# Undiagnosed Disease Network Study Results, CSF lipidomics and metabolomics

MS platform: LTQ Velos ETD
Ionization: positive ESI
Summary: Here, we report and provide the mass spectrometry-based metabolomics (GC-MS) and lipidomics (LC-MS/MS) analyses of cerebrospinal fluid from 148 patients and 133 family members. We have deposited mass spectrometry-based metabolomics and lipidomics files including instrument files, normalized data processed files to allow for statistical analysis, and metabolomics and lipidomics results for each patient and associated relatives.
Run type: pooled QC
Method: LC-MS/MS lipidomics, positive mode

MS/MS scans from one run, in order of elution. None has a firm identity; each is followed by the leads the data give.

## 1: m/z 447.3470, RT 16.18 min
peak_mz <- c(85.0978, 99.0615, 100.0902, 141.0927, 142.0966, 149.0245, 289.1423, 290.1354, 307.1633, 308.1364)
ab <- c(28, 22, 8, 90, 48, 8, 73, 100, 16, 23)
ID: Tentative composition C28H47O4+. This scan alone may not settle the call. Some main peaks are unassigned, so the spectrum may be mixed.

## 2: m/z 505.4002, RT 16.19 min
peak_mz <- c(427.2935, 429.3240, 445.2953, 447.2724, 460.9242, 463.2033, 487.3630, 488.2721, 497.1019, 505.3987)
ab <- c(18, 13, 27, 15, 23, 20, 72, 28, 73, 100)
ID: Tentative composition C30H53N2O4+. This scan alone may not settle the call.

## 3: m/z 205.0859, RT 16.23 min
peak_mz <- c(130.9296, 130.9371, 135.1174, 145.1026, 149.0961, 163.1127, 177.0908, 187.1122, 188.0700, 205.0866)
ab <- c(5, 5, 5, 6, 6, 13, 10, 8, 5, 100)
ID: Tentative composition C12H13O3+.

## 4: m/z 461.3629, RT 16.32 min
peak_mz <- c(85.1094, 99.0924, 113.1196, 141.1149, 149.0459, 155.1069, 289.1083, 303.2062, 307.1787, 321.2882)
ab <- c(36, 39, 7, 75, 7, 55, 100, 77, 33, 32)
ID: Ion formula C29H49O4+; adduct and structure open. This scan alone may not settle the call. Some main peaks are unassigned, so the spectrum may be mixed.

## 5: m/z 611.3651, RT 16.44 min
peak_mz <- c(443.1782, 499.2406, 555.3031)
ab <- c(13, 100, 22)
assignment <- c("C28H28O3P+", "C32H36O3P+", "C36H44O3P+")
ID: Tentative composition C40H52O3P+. Likely class: Benzene and substituted derivatives. (p = 0.66).
Chance of each structure for C40H51O3P [M+H]+: CC(C)(C)c1ccc(OP(Oc2ccc(-c3ccccc3)cc2)Oc2ccc(C(C)(C)C)cc2C(C)(C)C)c(C(C)(C)C)c1 (in silico): 0.10; something else: 0.90

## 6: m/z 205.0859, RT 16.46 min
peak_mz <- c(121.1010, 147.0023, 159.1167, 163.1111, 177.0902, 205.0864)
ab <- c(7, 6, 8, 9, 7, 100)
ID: Tentative composition C12H13O3+.

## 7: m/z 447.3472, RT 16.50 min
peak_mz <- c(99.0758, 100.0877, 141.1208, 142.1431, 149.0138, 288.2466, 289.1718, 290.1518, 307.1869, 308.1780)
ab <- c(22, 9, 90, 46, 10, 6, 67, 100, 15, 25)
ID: Tentative composition C28H47O4+. Some main peaks are unassigned, so the spectrum may be mixed.

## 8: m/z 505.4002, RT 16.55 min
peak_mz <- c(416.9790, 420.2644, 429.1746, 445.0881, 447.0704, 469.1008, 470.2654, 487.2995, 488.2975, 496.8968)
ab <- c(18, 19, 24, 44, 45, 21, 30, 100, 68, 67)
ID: Tentative composition C30H53N2O4+. This scan alone may not settle the call. Some main peaks are unassigned, so the spectrum may be mixed.

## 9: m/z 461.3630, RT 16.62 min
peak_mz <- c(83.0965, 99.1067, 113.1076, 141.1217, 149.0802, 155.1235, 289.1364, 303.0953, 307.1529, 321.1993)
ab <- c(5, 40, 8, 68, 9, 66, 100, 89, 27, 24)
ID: Ion formula C29H49O4+; adduct and structure open. This scan alone may not settle the call. Some main peaks are unassigned, so the spectrum may be mixed.

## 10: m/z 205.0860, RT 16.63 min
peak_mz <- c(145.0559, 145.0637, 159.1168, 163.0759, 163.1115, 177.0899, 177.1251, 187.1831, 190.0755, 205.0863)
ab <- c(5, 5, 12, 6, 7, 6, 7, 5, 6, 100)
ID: Tentative composition C12H13O3+.

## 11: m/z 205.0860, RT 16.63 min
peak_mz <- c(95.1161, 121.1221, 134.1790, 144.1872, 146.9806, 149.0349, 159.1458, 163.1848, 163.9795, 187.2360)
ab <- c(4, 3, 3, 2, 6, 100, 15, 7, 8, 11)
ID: Tentative composition C12H13O3+. This scan alone may not settle the call. Some main peaks are unassigned, so the spectrum may be mixed.

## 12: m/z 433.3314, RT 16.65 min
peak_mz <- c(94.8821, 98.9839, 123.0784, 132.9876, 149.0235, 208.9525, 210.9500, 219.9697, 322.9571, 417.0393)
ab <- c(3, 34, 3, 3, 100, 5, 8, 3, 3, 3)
assignment <- c(NA, NA, NA, NA, "C8H5O3+", NA, NA, NA, NA, NA)
ID: Tentative composition C27H45O4+. (p = 0.58).
Chance of each structure for C27H44O4 [M+H]+: 2-O-decyl 1-O-nonyl benzene-1,2-dicarboxylate, CCCCCCCCCCOC(=O)c1ccccc1C(=O)OCCCCCCCCC: 0.16; something else: 0.84

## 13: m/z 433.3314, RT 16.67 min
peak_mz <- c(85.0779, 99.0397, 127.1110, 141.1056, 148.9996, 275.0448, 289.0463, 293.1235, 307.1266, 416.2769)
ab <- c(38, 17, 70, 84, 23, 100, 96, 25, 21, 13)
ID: Tentative composition C27H45O4+. Some main peaks are unassigned, so the spectrum may be mixed.

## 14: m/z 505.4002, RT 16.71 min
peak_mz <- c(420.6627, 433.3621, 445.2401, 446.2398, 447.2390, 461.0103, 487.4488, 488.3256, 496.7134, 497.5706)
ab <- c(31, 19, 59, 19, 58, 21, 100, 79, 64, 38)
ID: Tentative composition C30H53N2O4+. This scan alone may not settle the call. Some main peaks are unassigned, so the spectrum may be mixed.

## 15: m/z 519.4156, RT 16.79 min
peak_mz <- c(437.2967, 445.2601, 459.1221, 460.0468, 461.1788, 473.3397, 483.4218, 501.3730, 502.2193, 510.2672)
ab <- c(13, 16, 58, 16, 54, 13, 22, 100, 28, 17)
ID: Tentative composition C31H55N2O4+. This scan alone may not settle the call. Some main peaks are unassigned, so the spectrum may be mixed.
